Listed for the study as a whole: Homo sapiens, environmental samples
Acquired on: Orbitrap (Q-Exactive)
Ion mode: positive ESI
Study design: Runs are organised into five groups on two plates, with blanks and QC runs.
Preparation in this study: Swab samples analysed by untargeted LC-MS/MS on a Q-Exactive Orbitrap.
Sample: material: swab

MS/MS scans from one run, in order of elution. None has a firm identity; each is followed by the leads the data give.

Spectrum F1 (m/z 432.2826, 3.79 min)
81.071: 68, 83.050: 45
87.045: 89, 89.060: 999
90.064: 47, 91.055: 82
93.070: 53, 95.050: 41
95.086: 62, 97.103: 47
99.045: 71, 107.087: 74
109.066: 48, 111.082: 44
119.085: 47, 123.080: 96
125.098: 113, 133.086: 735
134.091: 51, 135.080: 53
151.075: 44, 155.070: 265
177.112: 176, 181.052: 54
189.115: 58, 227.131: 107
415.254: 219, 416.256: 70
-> By mass alone: 95.086 C7H11+, 93.070 C7H9+, 91.055 C7H7+, 89.060 C4H9O2+, 87.045 C4H7O2+, 81.071 C6H9+. Commonly read as 89.060 (polyethylene glycol unit), though other structures fit.

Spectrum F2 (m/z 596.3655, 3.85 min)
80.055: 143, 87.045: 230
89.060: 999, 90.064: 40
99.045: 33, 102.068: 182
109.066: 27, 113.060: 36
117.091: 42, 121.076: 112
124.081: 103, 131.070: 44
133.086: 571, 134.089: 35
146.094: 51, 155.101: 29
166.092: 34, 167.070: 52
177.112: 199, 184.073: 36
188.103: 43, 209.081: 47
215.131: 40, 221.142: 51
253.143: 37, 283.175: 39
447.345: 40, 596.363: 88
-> By mass alone: 121.076 C7H9N2+, 89.060 C4H9O2+, 87.045 C4H7O2+. Commonly read as 89.060 (polyethylene glycol unit), though other structures fit.

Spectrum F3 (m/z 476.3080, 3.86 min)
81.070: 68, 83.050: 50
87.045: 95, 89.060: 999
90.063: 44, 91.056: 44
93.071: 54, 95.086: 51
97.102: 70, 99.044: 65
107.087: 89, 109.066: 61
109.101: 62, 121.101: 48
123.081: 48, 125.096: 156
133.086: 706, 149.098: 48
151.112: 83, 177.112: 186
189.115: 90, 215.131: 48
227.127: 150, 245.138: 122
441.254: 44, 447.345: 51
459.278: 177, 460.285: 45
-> Likely decaethylene glycol, OCCOCCOCCOCCOCCOCCOCCOCCOCCOCCO (C20H42O11, [M+NH4]+). Confidence 0.83.
Chance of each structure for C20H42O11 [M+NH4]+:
decaethylene glycol, OCCOCCOCCOCCOCCOCCOCCOCCOCCOCCO 0.83
none of these 0.17
Peaks:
81.070: C6H9+
89.060: C4H9O2+
95.086: C7H11+
97.102: C7H13+
99.044: C5H7O2+
109.101: C8H13+
121.101: C9H13+
123.081: C8H11O+
125.096: C8H13O+
151.112: C10H15O+
227.127: C12H19O4+
245.138: C12H21O5+
459.278: C20H43O11+ (NH3 lost)

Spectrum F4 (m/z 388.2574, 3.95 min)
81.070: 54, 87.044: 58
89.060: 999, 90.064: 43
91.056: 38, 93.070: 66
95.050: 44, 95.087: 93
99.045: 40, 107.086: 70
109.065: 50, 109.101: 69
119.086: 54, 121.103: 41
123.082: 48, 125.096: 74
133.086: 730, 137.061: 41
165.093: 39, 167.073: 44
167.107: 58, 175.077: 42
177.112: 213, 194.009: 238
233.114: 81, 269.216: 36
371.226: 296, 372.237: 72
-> By mass alone: 119.086 C9H11+, 109.101 C8H13+, 109.065 C7H9O+, 107.086 C8H11+, 93.070 C7H9+, 89.060 C4H9O2+, 87.044 C4H7O2+, 81.070 C6H9+. Commonly read as 89.060 (polyethylene glycol unit), though other structures fit. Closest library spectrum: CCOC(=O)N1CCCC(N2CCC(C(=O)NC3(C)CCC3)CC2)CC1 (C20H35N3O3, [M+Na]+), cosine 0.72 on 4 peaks; too weak to name it.

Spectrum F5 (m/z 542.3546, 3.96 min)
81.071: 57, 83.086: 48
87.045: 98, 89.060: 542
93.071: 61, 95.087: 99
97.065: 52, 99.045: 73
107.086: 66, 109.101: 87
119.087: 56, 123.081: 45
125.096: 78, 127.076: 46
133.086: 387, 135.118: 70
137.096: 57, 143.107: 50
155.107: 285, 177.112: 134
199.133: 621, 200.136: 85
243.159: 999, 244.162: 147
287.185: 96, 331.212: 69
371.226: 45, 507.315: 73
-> Likely formula C25H48O11 ([M+NH4]+, ion C25H52NO11+). Confidence 0.89.
Chance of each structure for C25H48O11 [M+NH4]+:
O=C(O)CCCCCCCCCC(=O)OCCOCCOCCOCCOCCOCCOCCO (in silico) 0.16
none of these 0.84
Peaks:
83.086: C6H11+
87.045: C4H7O2+
89.060: C4H9O2+
97.065: C6H9O+
107.086: C8H11+
109.101: C8H13+
123.081: C8H11O+
125.096: C8H13O+
127.076: C7H11O2+
137.096: C9H13O+
143.107: C8H15O2+
155.107: C9H15O2+
199.133: C11H19O3+
243.159: C13H23O4+
287.185: C15H27O5+
507.315: C25H47O10+ (H2O + NH3 lost)

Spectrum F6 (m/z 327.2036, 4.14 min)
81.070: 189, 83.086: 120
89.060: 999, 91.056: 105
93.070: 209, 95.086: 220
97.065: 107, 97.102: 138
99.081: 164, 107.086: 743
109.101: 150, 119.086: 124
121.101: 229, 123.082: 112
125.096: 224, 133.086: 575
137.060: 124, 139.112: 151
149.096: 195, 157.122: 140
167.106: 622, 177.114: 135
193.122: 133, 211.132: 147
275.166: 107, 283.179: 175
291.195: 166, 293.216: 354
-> Neutral losses: H2S to 293.216. By mass alone: 125.096 C8H13O+, 121.101 C9H13+, 119.086 C9H11+, 109.101 C8H13+, 107.086 C8H11+, 99.081 C6H11O+, 97.102 C7H13+, 97.065 C6H9O+, 95.086 C7H11+, 93.070 C7H9+, 89.060 C4H9O2+, 83.086 C6H11+, 81.070 C6H9+. Commonly read as 89.060 (polyethylene glycol unit), though other structures fit.

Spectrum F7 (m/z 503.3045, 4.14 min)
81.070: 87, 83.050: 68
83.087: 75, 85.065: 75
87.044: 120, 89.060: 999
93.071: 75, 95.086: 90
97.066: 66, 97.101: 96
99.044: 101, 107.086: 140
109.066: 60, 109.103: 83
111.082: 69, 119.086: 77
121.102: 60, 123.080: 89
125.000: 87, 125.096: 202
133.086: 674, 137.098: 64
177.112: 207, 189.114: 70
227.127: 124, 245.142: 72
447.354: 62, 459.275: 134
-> Likely undecaethylene glycol, OCCOCCOCCOCCOCCOCCOCCOCCOCCOCCOCCO (C22H46O12, [M+H]+). Confidence 0.76.
Chance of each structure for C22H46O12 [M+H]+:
undecaethylene glycol, OCCOCCOCCOCCOCCOCCOCCOCCOCCOCCOCCO 0.76
none of these 0.24
Peaks:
81.070: C6H9+
85.065: C5H9O+
87.044: C4H7O2+
89.060: C4H9O2+
95.086: C7H11+
97.101: C7H13+
99.044: C5H7O2+
107.086: C8H11+
119.086: C9H11+
123.080: C8H11O+
125.096: C8H13O+
227.127: C12H19O4+

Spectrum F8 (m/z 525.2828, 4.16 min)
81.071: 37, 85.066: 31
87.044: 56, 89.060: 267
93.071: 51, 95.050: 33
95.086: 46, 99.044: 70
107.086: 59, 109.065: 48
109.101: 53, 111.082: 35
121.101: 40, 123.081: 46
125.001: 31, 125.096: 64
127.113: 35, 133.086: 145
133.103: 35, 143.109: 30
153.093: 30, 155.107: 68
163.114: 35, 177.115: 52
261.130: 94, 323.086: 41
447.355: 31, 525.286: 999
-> By mass alone: 155.107 C9H15O2+, 123.081 C8H11O+, 121.101 C9H13+, 109.101 C8H13+, 109.065 C7H9O+, 107.086 C8H11+, 99.044 C5H7O2+, 95.086 C7H11+, 89.060 C4H9O2+, 87.044 C4H7O2+. Commonly read as 89.060 (polyethylene glycol unit), though other structures fit.
